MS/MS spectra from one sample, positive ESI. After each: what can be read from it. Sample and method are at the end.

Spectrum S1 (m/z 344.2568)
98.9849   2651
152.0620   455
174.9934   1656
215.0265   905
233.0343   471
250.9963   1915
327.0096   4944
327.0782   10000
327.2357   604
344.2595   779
Tentative composition C22H34NO2+. A better scan would help confirm this. Some main peaks are unassigned, so the spectrum may be mixed. It comes off at 2.1 min.

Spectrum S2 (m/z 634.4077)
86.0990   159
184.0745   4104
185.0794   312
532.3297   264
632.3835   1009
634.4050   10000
Tentative composition C32H61NO9P+. Likely class: Glycerophospholipids. Confidence 0.82. It comes off at 2.0 min.

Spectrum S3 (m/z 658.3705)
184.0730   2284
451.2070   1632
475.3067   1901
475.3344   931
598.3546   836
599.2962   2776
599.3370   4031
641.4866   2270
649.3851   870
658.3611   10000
Tentative composition C31H58NNaO10P+. Another ion of the same compound would help confirm this. Confidence 0.69. It comes off at 1.9 min.
Peak assignments: 475.3344: C29H48O3P+ | 599.2962: C28H49NaO10P+ loss of C3H9N | 599.3370: C31H52O9P+ loss of H6NNaO | 658.3611: C31H58NNaO10P+ (precursor)

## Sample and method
Organism: Homo sapiens
Material: plasma
Data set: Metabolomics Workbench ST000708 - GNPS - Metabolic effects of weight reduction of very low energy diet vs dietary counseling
Keywords: Metabolomics Workbench, ST000708, MS analysis
